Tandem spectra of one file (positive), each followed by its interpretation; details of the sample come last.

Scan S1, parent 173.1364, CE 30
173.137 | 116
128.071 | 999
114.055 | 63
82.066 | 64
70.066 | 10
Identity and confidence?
Best ion formula, uncertain: C9H18NO2+. The selected precursor is its M+1 isotope peak. The spectrum may be mixed. It comes off at 117 s.

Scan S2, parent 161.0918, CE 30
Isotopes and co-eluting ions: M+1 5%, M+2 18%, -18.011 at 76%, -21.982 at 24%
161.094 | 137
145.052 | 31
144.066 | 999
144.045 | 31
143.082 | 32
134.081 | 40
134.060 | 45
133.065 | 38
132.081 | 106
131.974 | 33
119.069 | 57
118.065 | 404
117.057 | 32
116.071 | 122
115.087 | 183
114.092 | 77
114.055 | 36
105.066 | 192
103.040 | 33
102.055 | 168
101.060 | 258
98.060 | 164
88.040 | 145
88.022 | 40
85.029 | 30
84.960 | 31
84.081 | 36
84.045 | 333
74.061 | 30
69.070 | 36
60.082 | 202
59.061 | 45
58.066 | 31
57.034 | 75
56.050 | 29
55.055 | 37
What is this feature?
Ion C6H13N2O3+, likely [M+H]+ of C6H12N2O3; structure open. Likely class: Carboxylic acids and derivatives. It comes off at 117 s.
Peak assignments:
  57.034: C3H5O+
  59.061: C2H7N2+
  60.082: C3H10N+
  84.045: C4H6NO+ (C2H7NO2 lost)
  88.040: C3H6NO2+ (C3H7NO lost)
  98.060: C5H8NO+ (CH5NO2 lost)
  101.060: C5H9O2+ (CH4N2O lost)
  102.055: C4H8NO2+ (C2H5NO lost)
  105.066: C3H9N2O2+ (C3H4O lost)
  115.087: C5H11N2O+ (CH2O2 lost)
  116.071: C5H10NO2+ (CH3NO lost)
  134.081: C5H12NO3+ (HCN lost)
  144.066: C6H10NO3+ (NH3 lost)
Structure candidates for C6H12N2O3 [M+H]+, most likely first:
  2-amino-3-(propanoylamino)propanoic acid, CCC(=O)NCC(N)C(=O)O, p=15%
  other, p=85%

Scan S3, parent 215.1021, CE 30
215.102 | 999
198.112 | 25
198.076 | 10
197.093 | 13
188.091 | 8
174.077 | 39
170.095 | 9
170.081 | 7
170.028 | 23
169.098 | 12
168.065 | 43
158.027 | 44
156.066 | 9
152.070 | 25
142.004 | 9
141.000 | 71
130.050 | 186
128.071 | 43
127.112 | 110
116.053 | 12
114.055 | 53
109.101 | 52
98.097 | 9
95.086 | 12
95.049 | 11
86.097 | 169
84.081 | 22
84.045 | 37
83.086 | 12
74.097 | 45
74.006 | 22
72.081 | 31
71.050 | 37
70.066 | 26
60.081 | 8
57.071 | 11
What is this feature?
Best ion formula, uncertain: C9H15N2O4+. The spectrum may be mixed. It comes off at 117 s.
Peak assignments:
  57.071: C4H9+
  60.081: C3H10N+
  70.066: C4H8N+
  71.050: C4H7O+
  72.081: C4H10N+
  74.097: C4H12N+
  83.086: C6H11+
  84.045: C4H6NO+
  84.081: C5H10N+
  86.097: C5H12N+
  95.049: C6H7O+
  95.086: C7H11+
  98.097: C6H12N+
  109.101: C8H13+
  114.055: C5H8NO2+
  127.112: C8H15O+ (CN2O3 lost)
  128.071: C6H10NO2+ (C3H5NO2 lost)
  130.050: C5H8NO3+ (C4H7NO lost)
  152.070: C8H10NO2+ (CH5NO2 lost)
  156.066: C7H10NO3+ (C2H5NO lost)
  168.065: C8H10NO3+ (CH5NO lost)
  169.098: C8H13N2O2+ (CH2O2 lost)
  170.081: C8H12NO3+ (CH3NO lost)
  174.077: C7H12NO4+ (C2H3N lost)
  197.093: C9H13N2O3+ (H2O lost)
  198.076: C9H12NO4+ (NH3 lost)
  215.102: C9H15N2O4+ (precursor)
Structure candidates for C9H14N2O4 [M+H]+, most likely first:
  4-amino-2-(cyclobutanecarbonylamino)-4-oxobutanoic acid, NC(=O)CC(NC(=O)C1CCC1)C(=O)O, p=10%
  other, p=90%

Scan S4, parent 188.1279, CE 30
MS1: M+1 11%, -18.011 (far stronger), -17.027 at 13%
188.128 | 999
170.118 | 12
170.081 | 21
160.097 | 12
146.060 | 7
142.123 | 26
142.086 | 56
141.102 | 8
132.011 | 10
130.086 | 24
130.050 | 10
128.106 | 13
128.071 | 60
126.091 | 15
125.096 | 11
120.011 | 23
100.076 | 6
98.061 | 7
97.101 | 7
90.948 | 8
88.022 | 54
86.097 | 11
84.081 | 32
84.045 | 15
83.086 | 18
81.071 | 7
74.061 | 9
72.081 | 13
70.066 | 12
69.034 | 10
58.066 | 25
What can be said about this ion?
Ion C9H18NO3+, likely [M+H]+ of C9H17NO3; structure open. It comes off at 119 s.
Peak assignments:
  58.066: C3H8N+
  69.034: C4H5O+
  70.066: C4H8N+
  72.081: C4H10N+
  74.061: C3H8NO+
  81.071: C6H9+
  83.086: C6H11+
  84.045: C4H6NO+
  84.081: C5H10N+
  86.097: C5H12N+
  97.101: C7H13+ (C2H5NO3 lost)
  98.061: C5H8NO+ (C4H10O2 lost)
  100.076: C5H10NO+ (C4H8O2 lost)
  125.096: C8H13O+ (CH5NO2 lost)
  126.091: C7H12NO+ (C2H6O2 lost)
  128.071: C6H10NO2+ (C3H8O lost)
  128.106: C7H14NO+ (C2H4O2 lost)
  130.050: C5H8NO3+ (C4H10 lost)
  130.086: C6H12NO2+ (C3H6O lost)
  142.086: C7H12NO2+ (C2H6O lost)
  142.123: C8H16NO+ (CH2O2 lost)
  160.097: C7H14NO3+ (C2H4 lost)
  170.118: C9H16NO2+ (H2O lost)
  188.128: C9H18NO3+ (precursor)

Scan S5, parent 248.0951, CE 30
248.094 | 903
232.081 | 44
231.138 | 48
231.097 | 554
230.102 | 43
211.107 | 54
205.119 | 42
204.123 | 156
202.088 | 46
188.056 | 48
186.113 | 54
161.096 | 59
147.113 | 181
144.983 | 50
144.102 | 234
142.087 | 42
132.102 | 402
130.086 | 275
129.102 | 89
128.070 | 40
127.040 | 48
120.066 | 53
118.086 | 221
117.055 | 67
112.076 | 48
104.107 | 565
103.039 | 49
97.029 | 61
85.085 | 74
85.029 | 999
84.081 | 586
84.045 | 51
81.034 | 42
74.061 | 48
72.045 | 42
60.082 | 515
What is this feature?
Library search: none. Tentative formulas, best first: C10H18NO4S+ 0.77. The first would be C10H17NO4S as [M+H]+. Assuming C10H18NO4S+: fragments: 204.123 C9H18NO4+, 186.113 C9H16NO3+, 144.102 C7H14NO2+, 142.087 C7H12NO2+, 132.102 C6H14NO2+, 130.086 C6H12NO2+, 128.070 C6H10NO2+, 127.040 C6H7O3+, 120.066 C4H10NO3+, 118.086 C5H12NO2+, 117.055 C5H9O3+, 112.076 C6H10NO+, 104.107 C5H14NO+, 103.039 C4H7O3+, 97.029 C5H5O2+, 85.029 C4H5O2+, 84.081 C5H10N+, 84.045 C4H6NO+, 81.034 C5H5O+, 74.061 C3H8NO+, 72.045 C3H6NO+, 60.082 C3H10N+. It comes off at 119 s.

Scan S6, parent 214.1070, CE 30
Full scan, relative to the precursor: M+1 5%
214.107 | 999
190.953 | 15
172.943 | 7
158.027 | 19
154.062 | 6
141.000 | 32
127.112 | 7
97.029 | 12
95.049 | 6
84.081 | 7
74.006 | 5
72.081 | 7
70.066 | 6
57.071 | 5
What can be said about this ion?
The ion is C10H16NO4+. This ion alone may not settle the call. It comes off at 121 s.

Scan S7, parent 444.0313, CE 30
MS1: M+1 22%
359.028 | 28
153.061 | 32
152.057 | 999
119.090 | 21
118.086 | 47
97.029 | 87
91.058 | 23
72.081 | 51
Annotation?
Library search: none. Tentative formulas, best first: C19H14N3O6S2+ 0.51. Low-mass fragments fit 97.029 C5H5O2+, 72.081 C4H10N+. It comes off at 122 s.

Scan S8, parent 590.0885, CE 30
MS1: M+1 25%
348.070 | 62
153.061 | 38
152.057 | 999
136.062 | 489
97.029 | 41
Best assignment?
[M+H]+ of C16H25N5O15P2; a weak lead is GDP-L-fucose, CC1OC(OP(=O)(O)OP(=O)(O)OCC2OC(n3cnc4c(=O)[nH]c(N)nc43)C(O)C2O)C(O)C(O)C1O or something close to it. Likely class: Purine nucleotides. It comes off at 122 s.
Peak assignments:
  97.029: C5H5O2+
Structure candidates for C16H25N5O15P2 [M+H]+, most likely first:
  GDP-L-fucose, CC1OC(OP(=O)(O)OP(=O)(O)OCC2OC(n3cnc4c(=O)[nH]c(N)nc43)C(O)C2O)C(O)C(O)C1O, p=69%
  CC(OP(=O)(OCC1OC(n2cnc3c(=O)[nH]c(N)nc32)C(O)C1O)OP(=O)(O)O)C(O)C(O)C(O)C=O, p=4%
  other, p=27%

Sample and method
Organism or sample type: Mus musculus
Acquired on: Thermo Q Exactive Orbitrap
Method: positive mode
Treatment: sham surgery
Material: kidney
Strain: C57BL/6
Time: day 21 after surgery
Sample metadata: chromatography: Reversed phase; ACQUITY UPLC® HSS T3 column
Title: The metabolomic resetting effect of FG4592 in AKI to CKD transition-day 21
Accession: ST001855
